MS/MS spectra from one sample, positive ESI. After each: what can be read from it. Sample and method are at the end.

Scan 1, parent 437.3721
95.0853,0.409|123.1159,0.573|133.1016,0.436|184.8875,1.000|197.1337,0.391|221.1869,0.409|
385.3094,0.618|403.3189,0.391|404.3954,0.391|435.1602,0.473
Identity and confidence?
Fragments with one fitting formula: 133.1016 C10H13+, 95.0853 C7H11+. No confident formula. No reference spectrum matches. Retention time: 6.4 min.

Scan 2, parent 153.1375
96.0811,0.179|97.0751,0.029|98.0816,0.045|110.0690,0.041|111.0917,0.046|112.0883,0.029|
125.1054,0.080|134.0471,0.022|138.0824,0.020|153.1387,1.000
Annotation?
Neutral losses: C2H4 to 125.1054, C4H8 to 97.0751. Fragments with one fitting formula: 111.0917 C6H11N2+, 96.0811 C6H10N+. No confident formula. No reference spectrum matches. Retention time: 6.9 min.

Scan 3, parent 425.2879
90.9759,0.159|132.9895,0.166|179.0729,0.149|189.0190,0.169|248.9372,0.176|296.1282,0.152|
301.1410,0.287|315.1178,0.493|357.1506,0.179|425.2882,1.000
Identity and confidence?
Tentative composition C22H42NaO6+. A better scan would help confirm this. Some main peaks are unassigned, so the spectrum may be mixed. Retention time: 6.9 min.

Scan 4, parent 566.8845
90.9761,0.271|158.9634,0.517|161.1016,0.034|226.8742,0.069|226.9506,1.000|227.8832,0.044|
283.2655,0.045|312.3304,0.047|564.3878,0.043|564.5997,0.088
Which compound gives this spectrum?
Likely inorganic or metal-containing ion. Retention time: 7.0 min.

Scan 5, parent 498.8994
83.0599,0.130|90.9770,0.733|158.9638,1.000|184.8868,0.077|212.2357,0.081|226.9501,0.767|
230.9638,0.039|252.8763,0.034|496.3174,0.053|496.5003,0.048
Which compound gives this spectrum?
Likely inorganic or metal-containing ion. Retention time: 7.0 min.

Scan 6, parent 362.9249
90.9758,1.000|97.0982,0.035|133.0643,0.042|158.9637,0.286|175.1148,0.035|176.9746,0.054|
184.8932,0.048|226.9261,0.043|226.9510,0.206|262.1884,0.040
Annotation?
Likely inorganic or metal-containing ion. Retention time: 6.8 min.

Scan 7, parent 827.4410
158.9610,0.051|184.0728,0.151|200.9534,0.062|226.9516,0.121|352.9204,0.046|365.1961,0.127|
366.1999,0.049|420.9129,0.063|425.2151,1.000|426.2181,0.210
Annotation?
Tentative composition C40H68NaO16+. Retention time: 6.7 min.
Peaks:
m/z 184.0728 C9H12O4+•
m/z 365.1961 C20H29O6+

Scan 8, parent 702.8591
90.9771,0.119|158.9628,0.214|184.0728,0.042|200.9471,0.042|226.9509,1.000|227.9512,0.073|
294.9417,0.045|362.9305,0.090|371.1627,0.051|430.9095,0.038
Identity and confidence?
Probably not a sample metabolite as such: salt cluster ion, C7H14O21P2Na9+. A better scan would help confirm this. Retention time: 6.9 min.

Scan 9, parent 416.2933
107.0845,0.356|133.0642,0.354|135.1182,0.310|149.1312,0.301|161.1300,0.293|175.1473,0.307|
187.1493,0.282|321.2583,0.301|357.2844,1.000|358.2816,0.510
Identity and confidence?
No confident formula. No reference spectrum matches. Retention time: 6.0 min.

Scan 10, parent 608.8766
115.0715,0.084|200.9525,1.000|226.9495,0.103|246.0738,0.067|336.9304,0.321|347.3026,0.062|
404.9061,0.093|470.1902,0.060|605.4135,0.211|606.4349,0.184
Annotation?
Likely inorganic or metal-containing ion. A better scan would help confirm this. Retention time: 6.7 min.

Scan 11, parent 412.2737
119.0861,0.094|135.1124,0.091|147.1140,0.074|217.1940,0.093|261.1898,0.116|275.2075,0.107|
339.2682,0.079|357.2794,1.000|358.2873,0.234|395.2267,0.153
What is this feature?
Fragments with one fitting formula: 135.1124 C5H15N2O2+, 119.0861 C9H11+. No confident formula. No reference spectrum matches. Retention time: 5.9 min.

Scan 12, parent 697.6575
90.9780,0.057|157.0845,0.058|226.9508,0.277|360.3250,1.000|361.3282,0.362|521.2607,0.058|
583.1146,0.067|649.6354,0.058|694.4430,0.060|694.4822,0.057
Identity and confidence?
Ion formula C44H86N2NaO2+; adduct and structure open. A better scan would help confirm this. Retention time: 6.5 min.
Peaks:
m/z 649.6354 C43H82N2Na+ (CH4O2 lost)

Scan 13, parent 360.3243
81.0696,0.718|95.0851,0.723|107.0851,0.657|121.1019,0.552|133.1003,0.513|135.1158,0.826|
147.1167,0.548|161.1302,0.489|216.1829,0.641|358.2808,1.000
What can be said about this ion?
Tentative composition C24H42NO+. A better scan would help confirm this. Retention time: 6.0 min.

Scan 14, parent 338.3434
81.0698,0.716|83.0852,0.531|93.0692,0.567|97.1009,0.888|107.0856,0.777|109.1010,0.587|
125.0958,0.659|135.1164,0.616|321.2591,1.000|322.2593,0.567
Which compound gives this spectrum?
Tentative composition C22H44NO+. Retention time: 6.0 min.

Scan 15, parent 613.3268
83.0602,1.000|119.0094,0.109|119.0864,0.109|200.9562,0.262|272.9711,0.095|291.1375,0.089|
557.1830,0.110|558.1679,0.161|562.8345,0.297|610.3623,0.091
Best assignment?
Tentative composition C34H37N12+. A better scan would help confirm this. Retention time: 6.9 min.
Peaks:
m/z 83.0602 C4H7N2+
m/z 119.0864 C9H11+

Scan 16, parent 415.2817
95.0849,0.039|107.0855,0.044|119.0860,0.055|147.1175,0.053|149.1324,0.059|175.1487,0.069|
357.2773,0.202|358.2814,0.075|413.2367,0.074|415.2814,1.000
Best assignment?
Likely Deoxycholic acid, CC(CCC(=O)O)C1CCC2C3CCC4CC(O)CCC4(C)C3CC(O)C12C or a close isomer (C24H40O4, [M+Na]+). Retention time: 5.9 min.
Ranked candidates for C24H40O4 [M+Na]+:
Deoxycholic acid, CC(CCC(=O)O)C1CCC2C3CCC4CC(O)CCC4(C)C3CC(O)C12C: 0.34
CC(CCC(=O)O)C1CCC2C3CCC4CC(O)CCC4(C)C3C(O)CC12C: 0.08
CC(CCC(=O)O)C1CC(O)C2C3CCC4CC(O)CCC4(C)C3CCC12C: 0.04
Avideoxycholic acid, CC(CCC(=O)O)C1C(O)CC2C3CCC4CC(O)CCC4(C)C3CCC21C: 0.04
1beta,3alpha-Dihydroxy-5beta-cholan-24-oic Acid, CC(CCC(=O)O)C1CCC2C3CCC4CC(O)CC(O)C4(C)C3CCC12C: 0.03
not listed: 0.47
Peaks:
m/z 95.0849 C7H11+
m/z 107.0855 C8H11+
m/z 119.0860 C9H11+
m/z 147.1175 C11H15+
m/z 149.1324 C11H17+
m/z 175.1487 C13H19+
m/z 415.2814 C24H40NaO4+ precursor

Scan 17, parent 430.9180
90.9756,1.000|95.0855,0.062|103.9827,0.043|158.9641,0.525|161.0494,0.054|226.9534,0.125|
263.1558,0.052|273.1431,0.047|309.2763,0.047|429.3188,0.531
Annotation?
Likely inorganic or metal-containing ion. Retention time: 6.7 min.

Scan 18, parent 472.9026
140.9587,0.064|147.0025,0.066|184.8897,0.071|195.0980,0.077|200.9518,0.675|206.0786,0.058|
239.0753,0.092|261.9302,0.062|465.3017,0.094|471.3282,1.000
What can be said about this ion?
Likely inorganic or metal-containing ion. A better scan would help confirm this. Retention time: 6.9 min.

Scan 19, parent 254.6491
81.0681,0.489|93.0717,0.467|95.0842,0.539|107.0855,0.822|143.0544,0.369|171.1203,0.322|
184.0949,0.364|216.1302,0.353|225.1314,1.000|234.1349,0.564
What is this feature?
No confident formula. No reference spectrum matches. Retention time: 5.9 min.

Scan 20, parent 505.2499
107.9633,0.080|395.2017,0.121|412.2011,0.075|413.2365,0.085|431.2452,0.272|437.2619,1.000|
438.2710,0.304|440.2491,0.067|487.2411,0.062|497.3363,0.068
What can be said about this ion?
Tentative composition C25H37N4O5S+. A better scan would help confirm this. Retention time: 6.0 min.

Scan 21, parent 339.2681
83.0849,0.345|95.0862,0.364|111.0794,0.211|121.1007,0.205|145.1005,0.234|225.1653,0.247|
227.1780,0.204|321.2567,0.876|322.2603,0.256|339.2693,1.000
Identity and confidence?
Tentative composition C24H35O+. Retention time: 5.9 min.
Peaks:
m/z 83.0849 C6H11+
m/z 95.0862 C7H11+
m/z 121.1007 C9H13+
m/z 145.1005 C11H13+
m/z 227.1780 C17H23+
m/z 321.2567 C24H33+ (H2O lost)
m/z 339.2693 C24H35O+ precursor

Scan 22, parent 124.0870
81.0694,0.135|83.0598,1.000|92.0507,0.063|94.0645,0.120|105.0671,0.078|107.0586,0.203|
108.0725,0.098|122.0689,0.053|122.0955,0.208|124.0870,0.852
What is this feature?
Ion formula C6H10N3+; adduct and structure open. A better scan would help confirm this. Retention time: 7.0 min.
Peaks:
m/z 83.0598 C4H7N2+ (C2H3N lost)
m/z 124.0870 C6H10N3+ precursor

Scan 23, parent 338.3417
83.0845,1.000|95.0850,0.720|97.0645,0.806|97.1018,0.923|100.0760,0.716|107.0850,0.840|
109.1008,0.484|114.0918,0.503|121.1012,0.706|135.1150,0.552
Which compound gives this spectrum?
Tentatively the lipid FA 22:1 amide (C22H43NO, [M+H]+). Retention time: 6.4 min.
Peaks:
m/z 95.0850 C7H11+
m/z 97.0645 C6H9O+
m/z 97.1018 C7H13+
m/z 100.0760 C5H10NO+
m/z 107.0850 C8H11+
m/z 109.1008 C8H13+
m/z 114.0918 C6H12NO+
m/z 121.1012 C9H13+

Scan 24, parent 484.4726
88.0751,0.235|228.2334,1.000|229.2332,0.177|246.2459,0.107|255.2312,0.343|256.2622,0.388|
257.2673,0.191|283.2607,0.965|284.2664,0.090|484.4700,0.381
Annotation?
Ion formula C30H62NO3+; adduct and structure open. A better scan would help confirm this. Retention time: 6.6 min.
Peaks:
m/z 88.0751 C4H10NO+
m/z 228.2334 C14H30NO+
m/z 255.2312 C16H31O2+
m/z 256.2622 C16H34NO+
m/z 484.4700 C30H62NO3+ precursor

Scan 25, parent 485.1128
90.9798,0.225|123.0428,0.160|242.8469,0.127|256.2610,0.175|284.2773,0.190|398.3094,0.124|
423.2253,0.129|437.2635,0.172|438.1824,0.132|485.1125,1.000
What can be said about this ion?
Tentative composition C23H21F3N2NaO3S+. This ion alone may not settle the call. Retention time: 6.8 min.

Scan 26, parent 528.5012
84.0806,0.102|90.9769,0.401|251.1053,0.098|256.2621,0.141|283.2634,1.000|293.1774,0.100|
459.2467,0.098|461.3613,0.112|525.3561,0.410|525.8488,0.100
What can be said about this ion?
Tentative composition C32H66NO4+. A better scan would help confirm this. Retention time: 6.8 min.
Peaks:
m/z 256.2621 C16H34NO+
m/z 283.2634 C18H35O2+

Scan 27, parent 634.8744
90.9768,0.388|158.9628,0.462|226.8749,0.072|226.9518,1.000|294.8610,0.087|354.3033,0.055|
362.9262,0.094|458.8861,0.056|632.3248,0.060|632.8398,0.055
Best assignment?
Likely inorganic or metal-containing ion. Retention time: 7.0 min.

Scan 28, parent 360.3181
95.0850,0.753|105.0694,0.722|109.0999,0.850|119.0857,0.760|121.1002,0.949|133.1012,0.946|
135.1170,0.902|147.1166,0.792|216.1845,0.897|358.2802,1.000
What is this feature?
Fragments with one fitting formula: 147.1166 C11H15+, 135.1170 C10H15+, 133.1012 C10H13+, 119.0857 C9H11+, 105.0694 C8H9+, 95.0850 C7H11+. No confident formula. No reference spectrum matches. Retention time: 6.0 min.

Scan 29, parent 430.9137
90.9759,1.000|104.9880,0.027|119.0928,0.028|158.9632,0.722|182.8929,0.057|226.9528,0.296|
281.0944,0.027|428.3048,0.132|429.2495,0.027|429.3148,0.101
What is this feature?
Probably not a sample metabolite as such: salt cluster ion, C6H6O12Na7+. Retention time: 6.9 min.

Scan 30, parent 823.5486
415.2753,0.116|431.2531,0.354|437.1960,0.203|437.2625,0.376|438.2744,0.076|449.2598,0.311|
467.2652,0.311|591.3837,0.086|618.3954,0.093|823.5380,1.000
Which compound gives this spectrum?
Tentative composition C46H80O10P+. Retention time: 5.9 min.
Peaks:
m/z 431.2531 C22H40O6P+
m/z 591.3837 C34H56O6P+

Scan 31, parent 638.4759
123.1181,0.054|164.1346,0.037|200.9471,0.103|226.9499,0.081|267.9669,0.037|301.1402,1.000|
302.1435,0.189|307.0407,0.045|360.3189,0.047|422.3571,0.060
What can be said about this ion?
Tentative composition C33H69NO8P+. Class: Glycerophospholipids. Retention time: 6.5 min.
Peaks:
m/z 301.1402 C11H26O7P+

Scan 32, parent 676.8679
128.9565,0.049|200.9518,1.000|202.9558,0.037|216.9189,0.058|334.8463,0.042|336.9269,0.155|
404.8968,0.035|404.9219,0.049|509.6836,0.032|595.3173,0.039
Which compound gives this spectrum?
Likely inorganic or metal-containing ion. Retention time: 7.0 min.

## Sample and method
Instrument: maXis
Study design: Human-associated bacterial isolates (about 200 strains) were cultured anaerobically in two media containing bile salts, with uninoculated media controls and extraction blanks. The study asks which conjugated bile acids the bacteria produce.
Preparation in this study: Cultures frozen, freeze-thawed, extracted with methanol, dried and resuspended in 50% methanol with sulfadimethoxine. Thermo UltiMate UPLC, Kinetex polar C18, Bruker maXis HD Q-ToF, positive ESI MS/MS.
Extract: methanol
Method: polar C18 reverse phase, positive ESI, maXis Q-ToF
Time: 72 h anaerobic incubation
Run type: medium control
Strain: Clostridiales sp. F0540
Medium: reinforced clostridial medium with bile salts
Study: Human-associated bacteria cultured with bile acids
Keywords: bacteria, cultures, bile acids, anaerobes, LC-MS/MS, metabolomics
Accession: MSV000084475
